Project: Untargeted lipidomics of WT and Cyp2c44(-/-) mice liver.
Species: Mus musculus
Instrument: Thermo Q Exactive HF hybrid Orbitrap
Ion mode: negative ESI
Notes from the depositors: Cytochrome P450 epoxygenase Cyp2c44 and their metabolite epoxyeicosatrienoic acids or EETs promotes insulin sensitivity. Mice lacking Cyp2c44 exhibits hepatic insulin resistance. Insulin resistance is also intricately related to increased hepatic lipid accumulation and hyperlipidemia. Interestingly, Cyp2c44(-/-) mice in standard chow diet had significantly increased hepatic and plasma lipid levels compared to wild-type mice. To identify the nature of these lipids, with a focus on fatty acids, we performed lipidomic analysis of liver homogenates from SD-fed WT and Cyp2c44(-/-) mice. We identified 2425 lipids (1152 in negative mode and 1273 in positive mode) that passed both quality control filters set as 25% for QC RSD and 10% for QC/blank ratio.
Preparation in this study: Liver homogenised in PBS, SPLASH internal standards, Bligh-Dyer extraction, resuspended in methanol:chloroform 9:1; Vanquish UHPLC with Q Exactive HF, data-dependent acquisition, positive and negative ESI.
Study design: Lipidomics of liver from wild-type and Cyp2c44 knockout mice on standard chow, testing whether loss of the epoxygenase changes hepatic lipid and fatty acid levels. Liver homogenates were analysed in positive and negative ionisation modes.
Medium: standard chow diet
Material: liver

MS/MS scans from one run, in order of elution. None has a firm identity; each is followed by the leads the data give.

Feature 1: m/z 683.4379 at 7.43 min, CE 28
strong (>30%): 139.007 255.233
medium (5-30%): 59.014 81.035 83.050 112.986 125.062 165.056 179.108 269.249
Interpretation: Best ion formula, uncertain: C37H63O11-. This ion alone may not settle the call. Estimated probability 0.64.
Peaks:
m/z 59.014 C2H3O2-
m/z 81.035 C5H5O-
m/z 83.050 C5H7O-
m/z 125.062 C7H9O2-
m/z 165.056 C9H9O3-
m/z 179.108 C11H15O2-
m/z 255.233 C16H31O2-
m/z 269.249 C17H33O2-

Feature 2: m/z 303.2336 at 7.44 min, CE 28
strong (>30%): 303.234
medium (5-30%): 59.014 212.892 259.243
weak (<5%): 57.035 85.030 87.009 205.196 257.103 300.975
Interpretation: Likely formula C20H32O2 ([M-H]-, ion C20H31O2-). Estimated probability 0.84.
Peaks:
m/z 57.035 C3H5O-
m/z 59.014 C2H3O2-
m/z 85.030 C4H5O2-
m/z 205.196 C15H25- (loss of C5H6O2)
m/z 259.243 C19H31- (loss of CO2)
m/z 303.234 C20H31O2- (precursor)

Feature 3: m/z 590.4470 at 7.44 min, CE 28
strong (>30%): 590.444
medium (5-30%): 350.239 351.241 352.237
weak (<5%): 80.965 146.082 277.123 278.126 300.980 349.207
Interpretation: Best ion formula, uncertain: C32H64NO6S-.

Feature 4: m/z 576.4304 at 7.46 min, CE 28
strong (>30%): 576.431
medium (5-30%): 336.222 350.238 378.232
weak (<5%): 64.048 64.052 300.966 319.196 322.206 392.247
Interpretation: Best ion formula, uncertain: C31H62NO6S-. Estimated probability 0.51.
Peaks:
m/z 319.196 C16H31O4S-
m/z 322.206 C15H32NO4S-
m/z 336.222 C16H34NO4S-
m/z 350.238 C17H36NO4S-
m/z 378.232 C18H36NO5S-
m/z 392.247 C19H38NO5S-
m/z 576.431 C31H62NO6S- (precursor)

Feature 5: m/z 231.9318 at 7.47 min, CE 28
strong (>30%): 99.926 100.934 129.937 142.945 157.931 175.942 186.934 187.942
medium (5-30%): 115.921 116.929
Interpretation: Reads as inorganic or metal-containing ion. Estimated probability 0.80.

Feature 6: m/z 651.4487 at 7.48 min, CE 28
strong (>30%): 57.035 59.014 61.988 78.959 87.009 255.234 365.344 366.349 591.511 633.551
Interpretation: Low-mass fragments fit 87.009 C3H3O3-, 59.014 C2H3O2-, 57.035 C3H5O-. No confident formula. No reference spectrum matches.

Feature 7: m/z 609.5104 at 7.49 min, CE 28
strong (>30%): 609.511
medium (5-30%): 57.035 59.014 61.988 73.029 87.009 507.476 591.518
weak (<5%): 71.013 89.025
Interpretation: Best ion formula, uncertain: C37H69O6-.

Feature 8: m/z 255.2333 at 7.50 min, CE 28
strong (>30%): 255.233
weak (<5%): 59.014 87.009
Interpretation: Composition C16H31O2-; not identified further. A better scan would help confirm this.

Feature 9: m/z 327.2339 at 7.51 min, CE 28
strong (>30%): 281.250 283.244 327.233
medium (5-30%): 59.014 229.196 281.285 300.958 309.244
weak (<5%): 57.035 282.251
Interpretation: Composition C22H31O2-; not identified further.

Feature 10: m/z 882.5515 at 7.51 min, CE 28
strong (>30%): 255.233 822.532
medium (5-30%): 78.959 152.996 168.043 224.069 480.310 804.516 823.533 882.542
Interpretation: Likely formula C46H80NO10P ([M+HCOO]-, ion C47H81NO12P-). Class: Glycerophospholipids. Estimated probability 0.93.
Peaks:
m/z 78.959 O3P-
m/z 152.996 C3H6O5P-
m/z 168.043 C4H11NO4P-
m/z 224.069 C7H15NO5P-
m/z 255.233 C16H31O2-
m/z 480.310 C23H47NO7P-
m/z 804.516 C42H77O12P-•
m/z 822.532 C45H77NO10P- (loss of C2H4O2)
m/z 882.542 C47H81NO12P- (precursor)

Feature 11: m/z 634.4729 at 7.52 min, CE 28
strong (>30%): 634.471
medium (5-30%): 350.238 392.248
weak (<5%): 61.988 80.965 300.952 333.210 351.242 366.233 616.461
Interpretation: Tentative formulas, best first: C34H68NO7S- (86% of fragment height). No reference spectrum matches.

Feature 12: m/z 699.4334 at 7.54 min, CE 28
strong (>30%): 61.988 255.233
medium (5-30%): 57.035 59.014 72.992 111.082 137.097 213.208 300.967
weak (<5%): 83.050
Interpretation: Low-mass fragments fit 137.097 C9H13O-, 111.082 C7H11O-, 59.014 C2H3O2-, 57.035 C3H5O-. No confident formula. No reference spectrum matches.

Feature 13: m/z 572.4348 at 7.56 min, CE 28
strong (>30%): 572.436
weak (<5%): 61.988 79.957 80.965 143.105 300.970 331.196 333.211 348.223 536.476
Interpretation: Best ion formula, uncertain: C32H62NO5S-. A better scan would help confirm this. Estimated probability 0.72.
Peaks:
m/z 80.965 HO3S-
m/z 331.196 C17H31O4S-
m/z 333.211 C17H33O4S-
m/z 348.223 C17H34NO4S-
m/z 572.436 C32H62NO5S- (precursor)

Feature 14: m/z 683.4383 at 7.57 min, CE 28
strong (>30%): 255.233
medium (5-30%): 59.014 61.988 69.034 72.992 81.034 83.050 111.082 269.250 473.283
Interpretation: Low-mass fragments fit 111.082 C7H11O-, 59.014 C2H3O2-. No confident formula. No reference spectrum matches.

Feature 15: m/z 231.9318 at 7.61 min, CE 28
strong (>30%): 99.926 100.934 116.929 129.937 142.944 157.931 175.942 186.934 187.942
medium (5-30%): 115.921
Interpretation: Reads as inorganic or metal-containing ion. Estimated probability 0.80.

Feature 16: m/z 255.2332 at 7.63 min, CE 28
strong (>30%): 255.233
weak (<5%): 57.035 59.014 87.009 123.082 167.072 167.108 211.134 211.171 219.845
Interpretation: Composition C16H31O2-; not identified further. May be an in-source fragment.

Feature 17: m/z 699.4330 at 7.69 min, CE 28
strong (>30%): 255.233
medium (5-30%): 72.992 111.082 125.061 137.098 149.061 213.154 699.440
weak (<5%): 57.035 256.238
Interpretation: Low-mass fragments fit 137.098 C9H13O-, 125.061 C7H9O2-, 111.082 C7H11O-. No confident formula. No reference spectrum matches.

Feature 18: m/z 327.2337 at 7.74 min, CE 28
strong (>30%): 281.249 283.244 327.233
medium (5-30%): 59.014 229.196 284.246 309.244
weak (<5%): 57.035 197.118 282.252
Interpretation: Composition C22H31O2-; not identified further. May be an in-source fragment.

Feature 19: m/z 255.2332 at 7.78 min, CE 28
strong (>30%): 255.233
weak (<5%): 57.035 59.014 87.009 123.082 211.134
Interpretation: Composition C16H31O2-; not identified further. Class: Fatty Acyls. May be an in-source fragment. Estimated probability 0.98.
Peaks:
m/z 57.035 C3H5O-
m/z 59.014 C2H3O2-
m/z 123.082 C8H11O-
m/z 255.233 C16H31O2- (precursor)

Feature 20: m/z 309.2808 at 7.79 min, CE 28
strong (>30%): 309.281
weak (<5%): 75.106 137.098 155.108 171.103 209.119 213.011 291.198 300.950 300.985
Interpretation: Best ion formula, uncertain: C20H37O2-. May be an in-source fragment.

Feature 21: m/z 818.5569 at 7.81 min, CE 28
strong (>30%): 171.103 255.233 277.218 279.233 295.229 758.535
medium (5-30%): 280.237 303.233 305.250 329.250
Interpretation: Likely formula C42H80NO9P ([M+HCOO]-, ion C43H81NO11P-). Class: Glycerophospholipids. Estimated probability 0.97.
Peaks:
m/z 171.103 C9H15O3-
m/z 255.233 C16H31O2-
m/z 277.218 C18H29O2-
m/z 279.233 C18H31O2-
m/z 295.229 C18H31O3-
m/z 303.233 C20H31O2-
m/z 305.250 C20H33O2-
m/z 329.250 C22H33O2-
m/z 758.535 C41H77NO9P- (loss of C2H4O2)

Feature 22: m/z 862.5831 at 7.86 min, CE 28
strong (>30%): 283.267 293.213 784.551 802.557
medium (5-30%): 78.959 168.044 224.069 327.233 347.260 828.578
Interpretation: Likely formula C44H84NO10P ([M+HCOO]-, ion C45H85NO12P-). Class: Glycerophospholipids. Estimated probability 0.94.
Peaks:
m/z 78.959 O3P-
m/z 168.044 C4H11NO4P-
m/z 224.069 C7H15NO5P-
m/z 293.213 C18H29O3-
m/z 327.233 C22H31O2-
m/z 347.260 C22H35O3-
m/z 784.551 C43H79NO9P- (loss of C2H6O3)

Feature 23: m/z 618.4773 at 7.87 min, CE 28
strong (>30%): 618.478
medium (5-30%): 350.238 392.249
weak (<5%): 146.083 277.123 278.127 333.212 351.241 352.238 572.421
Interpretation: Likely formula C34H69NO6S ([M-H]-, ion C34H68NO6S-). Class: Fatty Acyls. Estimated probability 0.76.
Peaks:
m/z 146.083 C6H12NO3-
m/z 333.212 C17H33O4S-
m/z 350.238 C17H36NO4S-
m/z 392.249 C19H38NO5S-
m/z 618.478 C34H68NO6S- (precursor)
Candidates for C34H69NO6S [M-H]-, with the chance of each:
0.49 Sulfobacin A, CC(C)CCCCCCCCCCCC(O)CC(=O)NC(CS(=O)(=O)O)C(O)CCCCCCCCCCCC(C)C
0.51 none of these

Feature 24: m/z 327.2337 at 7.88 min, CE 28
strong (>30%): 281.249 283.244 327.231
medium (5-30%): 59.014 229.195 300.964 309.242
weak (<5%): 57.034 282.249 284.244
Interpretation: Losses from the precursor: CO2 to 283.244. Low-mass fragments fit 59.014 C2H3O2-. No confident formula. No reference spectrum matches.

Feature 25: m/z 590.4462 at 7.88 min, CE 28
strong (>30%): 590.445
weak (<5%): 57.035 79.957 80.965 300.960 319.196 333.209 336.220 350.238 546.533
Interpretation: Best ion formula, uncertain: C32H64NO6S-. A better scan would help confirm this. Estimated probability 0.77.
Peaks:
m/z 57.035 C3H5O-
m/z 80.965 HO3S-
m/z 319.196 C16H31O4S-
m/z 350.238 C17H36NO4S-
m/z 590.445 C32H64NO6S- (precursor)
Candidates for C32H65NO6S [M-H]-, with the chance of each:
0.17 CCCCCCCCCCCCCCC(O)C(CS(=O)(=O)O)NC(=O)C(O)CCCCCCCCCCCCC
0.13 CC(C)CCCCCCCCCCCC(O)C(CS(=O)(=O)O)NC(=O)C(O)CCCCCCCCCCC(C)C
0.04 CCCCCCCCCCCCCCC(O)C(=O)NC(CS(=O)(=O)O)C(O)CCCCCCCCCCCCC
0.66 none of these

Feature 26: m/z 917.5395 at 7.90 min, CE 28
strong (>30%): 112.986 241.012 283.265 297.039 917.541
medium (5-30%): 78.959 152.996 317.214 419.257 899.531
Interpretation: Best ion formula, uncertain: C47H82O15P-. Class: Glycerophospholipids. Estimated probability 0.84.
Peaks:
m/z 78.959 O3P-
m/z 152.996 C3H6O5P-
m/z 241.012 C6H10O8P-
m/z 283.265 C18H35O2-
m/z 297.039 C9H14O9P-
m/z 317.214 C20H29O3-
m/z 419.257 C21H40O6P-
m/z 899.531 C47H80O14P- (loss of H2O)
m/z 917.541 C47H82O15P- (precursor)

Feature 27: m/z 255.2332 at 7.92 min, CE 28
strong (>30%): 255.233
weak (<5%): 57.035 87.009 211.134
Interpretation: Best ion formula, uncertain: C16H31O2-.

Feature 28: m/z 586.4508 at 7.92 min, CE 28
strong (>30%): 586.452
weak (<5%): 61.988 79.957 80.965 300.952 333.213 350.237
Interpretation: Best ion formula, uncertain: C33H64NO5S-. Class: Fatty Acyls. Estimated probability 0.84.
Peaks:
m/z 80.965 HO3S-
m/z 350.237 C17H36NO4S-
m/z 586.452 C33H64NO5S- (precursor)

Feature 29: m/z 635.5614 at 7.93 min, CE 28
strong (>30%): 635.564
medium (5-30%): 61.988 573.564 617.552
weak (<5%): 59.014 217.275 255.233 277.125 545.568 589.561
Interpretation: Best ion formula, uncertain: C40H75O5-. Estimated probability 0.78.
Peaks:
m/z 59.014 C2H3O2-
m/z 255.233 C16H31O2-
m/z 545.568 C38H73O- (loss of C2H2O4)
m/z 573.564 C39H73O2- (loss of CH2O3)
m/z 617.552 C40H73O4- (loss of H2O)
m/z 635.564 C40H75O5- (precursor)

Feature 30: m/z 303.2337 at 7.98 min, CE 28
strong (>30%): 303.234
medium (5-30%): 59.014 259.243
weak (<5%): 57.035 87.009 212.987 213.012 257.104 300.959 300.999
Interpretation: Composition C20H31O2-; not identified further. A better scan would help confirm this.

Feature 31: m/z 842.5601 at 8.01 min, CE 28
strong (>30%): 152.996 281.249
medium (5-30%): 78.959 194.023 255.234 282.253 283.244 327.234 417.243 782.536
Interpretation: Likely formula C44H80NO9P ([M+HCOO]-, ion C45H81NO11P-). Class: Glycerophospholipids. A better scan would help confirm this. Estimated probability 0.91.
Peaks:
m/z 78.959 O3P-
m/z 152.996 C3H6O5P-
m/z 194.023 C5H9NO5P-
m/z 255.234 C16H31O2-
m/z 281.249 C18H33O2-
m/z 283.244 C21H31-
m/z 327.234 C22H31O2-
m/z 782.536 C43H77NO9P- (loss of C2H4O2)

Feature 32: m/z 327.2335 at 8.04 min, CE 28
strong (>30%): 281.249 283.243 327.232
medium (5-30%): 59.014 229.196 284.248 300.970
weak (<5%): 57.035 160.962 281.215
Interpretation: Composition C22H31O2-; not identified further. May be an in-source fragment.

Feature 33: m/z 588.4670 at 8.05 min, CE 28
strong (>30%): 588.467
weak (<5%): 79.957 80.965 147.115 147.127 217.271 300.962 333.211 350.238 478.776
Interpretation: Composition C33H66NO5S-; not identified further. A better scan would help confirm this. Estimated probability 0.98.
Peaks:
m/z 80.965 HO3S-
m/z 333.211 C17H33O4S-
m/z 350.238 C17H36NO4S-
m/z 588.467 C33H66NO5S- (precursor)

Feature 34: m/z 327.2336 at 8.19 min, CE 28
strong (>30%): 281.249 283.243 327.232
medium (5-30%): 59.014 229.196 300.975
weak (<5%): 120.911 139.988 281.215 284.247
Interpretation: Composition C22H31O2-; not identified further. May be an in-source fragment.
